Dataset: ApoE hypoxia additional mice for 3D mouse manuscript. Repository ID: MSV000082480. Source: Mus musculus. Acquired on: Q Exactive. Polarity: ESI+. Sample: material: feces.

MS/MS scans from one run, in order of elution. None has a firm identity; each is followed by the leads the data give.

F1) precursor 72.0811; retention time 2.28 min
53.0392/151 55.0184/169 55.0548/6747(C4H7+ (NH3 lost)) 56.0500/248 56.0582/308 57.0578/2235 72.0812/9999(C4H10N+ precursor)
ID: Tentative composition C4H10N+. May be an in-source fragment.

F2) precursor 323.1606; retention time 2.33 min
124.0762/2245(C7H10NO+) 136.0763/1070(C8H10NO+) 164.0708/9999(C9H10NO2+) 165.0742/1006 182.0818/7939(C9H12NO3+) 183.0852/842
ID: Tentative composition C16H23N2O5+.

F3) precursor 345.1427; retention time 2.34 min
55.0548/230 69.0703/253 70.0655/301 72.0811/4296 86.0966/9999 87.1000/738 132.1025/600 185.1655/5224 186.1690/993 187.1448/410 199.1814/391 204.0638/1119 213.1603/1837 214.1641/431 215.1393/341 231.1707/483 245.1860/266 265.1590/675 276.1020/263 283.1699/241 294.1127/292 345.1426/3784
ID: Low-mass fragments fit 132.1025 C6H14NO2+, 86.0966 C5H12N+, 72.0811 C4H10N+.

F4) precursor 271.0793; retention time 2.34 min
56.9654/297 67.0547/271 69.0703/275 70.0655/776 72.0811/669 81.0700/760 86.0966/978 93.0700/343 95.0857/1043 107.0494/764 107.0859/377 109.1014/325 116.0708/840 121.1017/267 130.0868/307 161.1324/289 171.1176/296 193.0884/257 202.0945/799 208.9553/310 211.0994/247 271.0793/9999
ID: Low-mass fragments fit 116.0708 C5H10NO2+, 107.0859 C8H11+, 107.0494 C7H7O+, 93.0700 C7H9+, 81.0700 C6H9+, 70.0655 C4H8N+, 69.0703 C5H9+, 67.0547 C5H7+.

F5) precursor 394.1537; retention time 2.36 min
70.0655/1449(C4H8N+) 72.0811/1438(C4H10N+) 81.0701/1583(C6H9+) 86.0966/5898(C5H12N+) 110.0715/611 120.0812/3071(C8H10N+) 121.1015/914(C9H13+) 123.1172/9999(C9H15+) 124.1206/999 126.0224/2372(C2H8NO3S+) 129.1027/979 136.0763/688(C8H10NO+) 151.1120/1825(C10H15O+) 157.0861/1120(C8H13O3+) 169.1225/707(C10H17O2+) 187.1336/1726(C10H19O3+) 195.1022/1308(C11H15O3+) 225.1487/2527(C13H21O3+) 233.1651/715 251.1285/980(C14H19O4+) 282.1425/674 302.1060/617(C13H20NO5S+ (C3H8O3 lost))
ID: Tentative composition C16H28NO8S+.

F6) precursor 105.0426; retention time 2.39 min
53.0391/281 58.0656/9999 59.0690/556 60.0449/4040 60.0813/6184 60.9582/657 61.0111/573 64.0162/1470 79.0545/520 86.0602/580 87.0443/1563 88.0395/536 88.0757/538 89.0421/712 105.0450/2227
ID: Composition C4H6N2Na+; not identified further. Another ion of the same compound would help confirm this.

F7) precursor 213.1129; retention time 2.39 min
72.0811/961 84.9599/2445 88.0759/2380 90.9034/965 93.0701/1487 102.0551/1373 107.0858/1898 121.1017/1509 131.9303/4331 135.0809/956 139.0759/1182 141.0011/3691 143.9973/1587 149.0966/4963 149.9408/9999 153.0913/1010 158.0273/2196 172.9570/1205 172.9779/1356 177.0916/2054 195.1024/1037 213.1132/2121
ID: Tentative composition C11H17O4+. This scan alone may not settle the call. Some main peaks are unassigned, so the spectrum may be mixed.

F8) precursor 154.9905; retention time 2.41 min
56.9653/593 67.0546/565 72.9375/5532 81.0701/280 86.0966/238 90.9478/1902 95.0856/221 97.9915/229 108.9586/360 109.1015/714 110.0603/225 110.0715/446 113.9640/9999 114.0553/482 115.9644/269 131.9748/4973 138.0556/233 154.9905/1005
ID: Likely inorganic or metal-containing ion.

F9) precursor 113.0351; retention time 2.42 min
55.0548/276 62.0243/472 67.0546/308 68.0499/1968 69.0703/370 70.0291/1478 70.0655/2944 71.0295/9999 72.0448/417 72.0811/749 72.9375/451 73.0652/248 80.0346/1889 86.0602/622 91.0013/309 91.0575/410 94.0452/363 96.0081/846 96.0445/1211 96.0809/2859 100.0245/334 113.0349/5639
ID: Composition C4H5N2O2+; not identified further. Some main peaks are unassigned, so the spectrum may be mixed.

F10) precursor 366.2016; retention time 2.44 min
60.0449/1078(C2H6NO+) 70.0655/2208(C4H8N+) 72.0811/1476(C4H10N+) 84.0810/1273(C5H10N+) 86.0966/8573(C5H12N+) 87.0554/1243(C3H7N2O+) 95.0857/982(C7H11+) 110.0715/1330(C5H8N3+) 120.0812/7948(C8H10N+) 124.0762/1372(C7H10NO+) 136.0763/1477(C8H10NO+) 162.0916/1009(C10H12NO+) 173.1288/1261(C8H17N2O2+) 207.1133/9999(C11H15N2O2+) 208.1169/1032 235.1080/1135(C12H15N2O3+) 253.1521/2136 267.1747/943 285.1855/1424 303.1958/1068(C17H25N3O2+•) 321.2062/967 349.2008/1340(C18H27N3O4+•)
ID: Tentatively Ser-Ile-Phe, CCC(C)C(NC(=O)C(N)CO)C(=O)NC(Cc1ccccc1)C(=O)O or a related isomer (C18H27N3O5, [M+H]+). Likely class: Polypeptides.
Chance of each structure for C18H27N3O5 [M+H]+: Leu-Ser-Phe, CC(C)CC(N)C(=O)NC(CO)C(=O)NC(Cc1ccccc1)C(=O)O, p=0.04 | Ser-Phe-Ile, CCC(C)C(NC(=O)C(Cc1ccccc1)NC(=O)C(N)CO)C(=O)O, p=0.03 | Ser-Ile-Phe, CCC(C)C(NC(=O)C(N)CO)C(=O)NC(Cc1ccccc1)C(=O)O, p=0.03 | something else, p=0.90

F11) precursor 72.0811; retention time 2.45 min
53.0391/147 55.0184/139 55.0548/6816(C4H7+ (NH3 lost)) 56.0500/251 56.0582/299 57.0579/2218 72.0811/9999(C4H10N+ precursor)
ID: Tentative composition C4H10N+.

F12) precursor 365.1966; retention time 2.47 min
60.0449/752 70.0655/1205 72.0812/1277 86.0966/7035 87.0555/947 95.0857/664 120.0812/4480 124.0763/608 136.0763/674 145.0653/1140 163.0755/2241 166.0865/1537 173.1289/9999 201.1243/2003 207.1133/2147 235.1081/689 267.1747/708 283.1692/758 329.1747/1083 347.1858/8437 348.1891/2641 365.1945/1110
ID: Neutral losses: H2O to 347.1858, 2 H2O to 329.1747. Low-mass fragments fit 173.1289 C8H17N2O2+, 136.0763 C8H10NO+, 124.0763 C7H10NO+, 120.0812 C8H10N+, 95.0857 C7H11+, 87.0555 C3H7N2O+, 86.0966 C5H12N+, 72.0812 C4H10N+, 70.0655 C4H8N+, 60.0449 C2H6NO+.

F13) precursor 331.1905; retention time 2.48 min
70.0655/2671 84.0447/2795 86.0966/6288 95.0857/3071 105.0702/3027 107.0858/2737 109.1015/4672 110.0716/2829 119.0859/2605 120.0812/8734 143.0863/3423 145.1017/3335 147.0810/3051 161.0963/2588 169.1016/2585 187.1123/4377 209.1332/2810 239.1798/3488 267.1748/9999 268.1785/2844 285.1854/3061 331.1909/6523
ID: Neutral losses: CH2O2 to 285.1854, CH2O2 + H2O to 267.1748. Low-mass fragments fit 169.1016 C13H13+, 145.1017 C11H13+, 143.0863 C11H11+, 120.0812 C8H10N+, 119.0859 C9H11+, 110.0716 C5H8N3+, 109.1015 C8H13+, 107.0858 C8H11+, 105.0702 C8H9+, 95.0857 C7H11+, 86.0966 C5H12N+, 84.0447 C4H6NO+, 70.0655 C4H8N+.

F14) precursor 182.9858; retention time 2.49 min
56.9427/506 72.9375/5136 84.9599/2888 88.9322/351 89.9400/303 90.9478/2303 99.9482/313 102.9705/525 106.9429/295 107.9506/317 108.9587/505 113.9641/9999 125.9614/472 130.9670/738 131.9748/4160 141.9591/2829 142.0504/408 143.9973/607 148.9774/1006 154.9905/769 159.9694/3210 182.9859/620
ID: Likely inorganic or metal-containing ion.

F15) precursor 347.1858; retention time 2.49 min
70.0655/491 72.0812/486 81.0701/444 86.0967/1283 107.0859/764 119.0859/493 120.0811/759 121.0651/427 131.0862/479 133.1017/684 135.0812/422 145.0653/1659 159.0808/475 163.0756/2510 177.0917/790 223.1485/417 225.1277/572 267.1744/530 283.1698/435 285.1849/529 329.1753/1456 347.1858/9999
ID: Neutral losses: H2O to 329.1753, CH2O2 + H2O to 283.1698. Low-mass fragments fit 135.0812 C9H11O+, 133.1017 C10H13+, 131.0862 C10H11+, 121.0651 C8H9O+, 120.0811 C8H10N+, 119.0859 C9H11+, 107.0859 C8H11+, 86.0967 C5H12N+, 81.0701 C6H9+, 72.0812 C4H10N+, 70.0655 C4H8N+.
